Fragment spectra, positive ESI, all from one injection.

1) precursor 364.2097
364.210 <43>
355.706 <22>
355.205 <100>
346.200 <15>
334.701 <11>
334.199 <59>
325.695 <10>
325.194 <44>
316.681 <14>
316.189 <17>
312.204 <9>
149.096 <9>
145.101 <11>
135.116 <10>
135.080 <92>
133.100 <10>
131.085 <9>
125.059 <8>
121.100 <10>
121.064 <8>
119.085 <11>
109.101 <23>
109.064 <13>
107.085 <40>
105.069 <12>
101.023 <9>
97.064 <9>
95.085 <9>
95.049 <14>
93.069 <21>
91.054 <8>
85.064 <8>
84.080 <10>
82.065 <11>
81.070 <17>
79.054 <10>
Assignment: Neutral losses: H2O to 346.200, CH2O to 334.199. Small ions: 149.096 C10H13O+, 145.101 C11H13+, 135.116 C10H15+, 135.080 C9H11O+, 133.100 C10H13+, 131.085 C10H11+, 125.059 C7H9O2+, 121.100 C9H13+, 121.064 C8H9O+, 119.085 C9H11+, 109.101 C8H13+, 109.064 C7H9O+, 107.085 C8H11+, 105.069 C8H9+, 101.023 C4H5O3+, 97.064 C6H9O+, 95.085 C7H11+, 95.049 C6H7O+, 93.069 C7H9+, 91.054 C7H7+, 85.064 C5H9O+, 84.080 C5H10N+, 82.065 C5H8N+, 81.070 C6H9+, 79.054 C6H7+. No confident formula. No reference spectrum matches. Observed at 346 s.

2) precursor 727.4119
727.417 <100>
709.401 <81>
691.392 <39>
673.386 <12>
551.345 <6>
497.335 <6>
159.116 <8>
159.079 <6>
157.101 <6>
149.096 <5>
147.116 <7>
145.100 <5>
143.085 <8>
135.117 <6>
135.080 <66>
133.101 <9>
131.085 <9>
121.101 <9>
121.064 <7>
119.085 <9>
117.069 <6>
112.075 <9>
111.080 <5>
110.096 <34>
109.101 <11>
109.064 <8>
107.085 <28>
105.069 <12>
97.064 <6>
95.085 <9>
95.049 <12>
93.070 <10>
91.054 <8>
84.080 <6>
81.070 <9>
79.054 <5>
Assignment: Neutral losses: H2O to 709.401, 2 H2O to 691.392. Candidate ion formulas, none certain: C40H59N2O10+ 0.69. If right, neutral C40H58N2O10, [M+H]+. Assuming C40H59N2O10+: fragment formulas: 709.401 C40H57N2O9+, 691.392 C40H55N2O8+, 551.345 C33H47N2O5+, 497.335 C30H45N2O4+, 159.116 C12H15+, 159.079 C11H11O+, 157.101 C12H13+, 149.096 C10H13O+, 147.116 C11H15+, 145.100 C11H13+, 143.085 C11H11+, 135.117 C10H15+, 135.080 C9H11O+, 133.101 C10H13+, 131.085 C10H11+, 121.101 C9H13+, 121.064 C8H9O+, 119.085 C9H11+, 117.069 C9H9+, 112.075 C6H10NO+, 111.080 C7H11O+, 110.096 C7H12N+, 109.101 C8H13+, 109.064 C7H9O+, 107.085 C8H11+, 105.069 C8H9+, 97.064 C6H9O+, 95.085 C7H11+, 95.049 C6H7O+, 93.070 C7H9+, 91.054 C7H7+, 84.080 C5H10N+, 81.070 C6H9+, 79.054 C6H7+. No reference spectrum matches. Observed at 347 s.

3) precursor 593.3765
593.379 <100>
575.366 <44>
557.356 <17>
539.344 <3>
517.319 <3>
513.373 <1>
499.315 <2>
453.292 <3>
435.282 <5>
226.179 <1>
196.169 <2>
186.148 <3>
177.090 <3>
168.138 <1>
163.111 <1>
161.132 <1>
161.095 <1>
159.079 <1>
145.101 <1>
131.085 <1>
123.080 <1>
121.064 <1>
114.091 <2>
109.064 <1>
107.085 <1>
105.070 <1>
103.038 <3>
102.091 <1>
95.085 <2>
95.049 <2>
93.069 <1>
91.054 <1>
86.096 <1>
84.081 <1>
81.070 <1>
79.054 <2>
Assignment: Tentative composition C32H53N2O8+. This ion alone may not settle the call. Observed at 348 s.
Annotated peaks: 593.379: C32H53N2O8+ precursor; 575.366: C32H51N2O7+; 557.356: C32H49N2O6+; 539.344: C32H47N2O5+; 499.315: C29H43N2O5+; 453.292: C24H41N2O6+; 435.282: C24H39N2O5+; 196.169: C12H22NO+; 186.148: C10H20NO2+; 177.090: C11H13O2+; 114.091: C6H12NO+; 103.038: C4H7O3+; 95.049: C6H7O+

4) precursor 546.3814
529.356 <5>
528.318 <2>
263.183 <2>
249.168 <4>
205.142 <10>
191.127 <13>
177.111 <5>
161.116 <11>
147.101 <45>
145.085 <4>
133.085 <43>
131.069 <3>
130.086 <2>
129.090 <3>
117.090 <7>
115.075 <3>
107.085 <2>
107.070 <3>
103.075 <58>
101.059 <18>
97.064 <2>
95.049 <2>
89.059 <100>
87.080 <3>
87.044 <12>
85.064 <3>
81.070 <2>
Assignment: Tentative composition C25H56NO11+. Observed at 352 s.
Annotated peaks: 529.356: C25H53O11+; 205.142: C10H21O4+; 191.127: C9H19O4+; 177.111: C8H17O4+; 161.116: C8H17O3+; 147.101: C7H15O3+; 133.085: C6H13O3+; 117.090: C6H13O2+; 103.075: C5H11O2+; 101.059: C5H9O2+; 89.059: C4H9O2+; 87.044: C4H7O2+
Possible structures for C25H52O11 [M+NH4]+ (probability): CCCCOCCOCCOCCOCCOCCOCCOCCOCCOCCOCCOC: 24%; other: 76%

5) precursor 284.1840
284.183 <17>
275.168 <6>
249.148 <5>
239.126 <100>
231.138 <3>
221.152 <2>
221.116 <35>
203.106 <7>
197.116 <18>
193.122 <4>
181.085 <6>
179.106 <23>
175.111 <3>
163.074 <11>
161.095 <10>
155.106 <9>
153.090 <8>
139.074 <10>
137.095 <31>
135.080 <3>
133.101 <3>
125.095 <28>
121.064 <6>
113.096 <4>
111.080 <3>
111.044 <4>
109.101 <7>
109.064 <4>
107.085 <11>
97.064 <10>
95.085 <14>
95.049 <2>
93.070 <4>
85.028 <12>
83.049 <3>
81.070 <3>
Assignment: Tentative composition C15H26NO4+. This spectrum alone may not be enough to confirm it. Observed at 353 s.
Annotated peaks: 284.183: C15H26NO4+ precursor; 249.148: C15H21O3+; 239.126: C13H19O4+; 221.116: C13H17O3+; 203.106: C13H15O2+; 197.116: C11H17O3+; 181.085: C10H13O3+; 179.106: C11H15O2+; 155.106: C9H15O2+; 153.090: C9H13O2+; 139.074: C8H11O2+; 137.095: C9H13O+; 125.095: C8H13O+; 121.064: C8H9O+; 113.096: C7H13O+; 109.101: C8H13+; 109.064: C7H9O+; 107.085: C8H11+; 97.064: C6H9O+; 95.085: C7H11+; 85.028: C4H5O2+

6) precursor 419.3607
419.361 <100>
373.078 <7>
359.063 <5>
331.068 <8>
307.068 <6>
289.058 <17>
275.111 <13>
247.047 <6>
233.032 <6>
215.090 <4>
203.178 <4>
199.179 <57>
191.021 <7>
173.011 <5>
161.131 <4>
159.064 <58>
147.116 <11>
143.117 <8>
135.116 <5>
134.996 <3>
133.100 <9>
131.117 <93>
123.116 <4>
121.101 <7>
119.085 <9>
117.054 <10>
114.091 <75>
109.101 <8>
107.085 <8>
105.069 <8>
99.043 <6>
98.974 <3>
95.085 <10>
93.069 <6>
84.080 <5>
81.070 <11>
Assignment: Likely formula C26H46N2O2 ([M+H]+, ion C26H47N2O2+). Observed at 375 s.
Annotated peaks: 419.361: C26H47N2O2+ precursor; 199.179: C11H23N2O+; 147.116: C11H15+; 143.117: C7H15N2O+; 135.116: C10H15+; 133.100: C10H13+; 131.117: C6H15N2O+; 123.116: C9H15+; 121.101: C9H13+; 119.085: C9H11+; 114.091: C6H12NO+; 109.101: C8H13+; 107.085: C8H11+; 105.069: C8H9+; 99.043: C5H7O2+; 95.085: C7H11+; 93.069: C7H9+; 84.080: C5H10N+; 81.070: C6H9+

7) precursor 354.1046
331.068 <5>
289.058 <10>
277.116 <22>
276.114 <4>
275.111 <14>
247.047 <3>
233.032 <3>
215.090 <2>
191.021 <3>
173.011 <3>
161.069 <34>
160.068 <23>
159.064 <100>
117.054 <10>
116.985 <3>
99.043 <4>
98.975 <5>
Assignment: Small ions: 159.064 C7H11O4+, 117.054 C5H9O3+. No confident formula. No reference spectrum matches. Observed at 376 s.

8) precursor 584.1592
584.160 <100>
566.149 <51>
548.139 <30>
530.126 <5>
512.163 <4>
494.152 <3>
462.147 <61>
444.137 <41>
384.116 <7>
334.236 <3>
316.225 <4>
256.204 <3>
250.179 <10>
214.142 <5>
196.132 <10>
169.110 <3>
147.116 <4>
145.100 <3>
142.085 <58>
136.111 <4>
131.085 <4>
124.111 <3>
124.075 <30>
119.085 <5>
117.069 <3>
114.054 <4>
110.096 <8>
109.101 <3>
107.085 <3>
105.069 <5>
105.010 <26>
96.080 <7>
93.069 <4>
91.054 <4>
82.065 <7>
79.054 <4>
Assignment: Neutral losses: H2O to 566.149, 2 H2O to 548.139. Small ions: 147.116 C11H15+, 145.100 C11H13+, 142.085 C7H12NO2+, 136.111 C9H14N+, 131.085 C10H11+, 124.075 C7H10NO+, 119.085 C9H11+, 117.069 C9H9+, 114.054 C5H8NO2+, 110.096 C7H12N+, 107.085 C8H11+, 105.069 C8H9+, 96.080 C6H10N+, 93.069 C7H9+, 91.054 C7H7+, 82.065 C5H8N+, 79.054 C6H7+. No confident formula. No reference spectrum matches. Observed at 377 s.

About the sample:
Source given for the study: environmental samples
Acquired on: Q Exactive
Preparation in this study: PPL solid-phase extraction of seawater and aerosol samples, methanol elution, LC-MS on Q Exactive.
Time: bloom 3
Extract: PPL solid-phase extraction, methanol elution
Study: IIN - MART2018 Sea Spray Aerosol
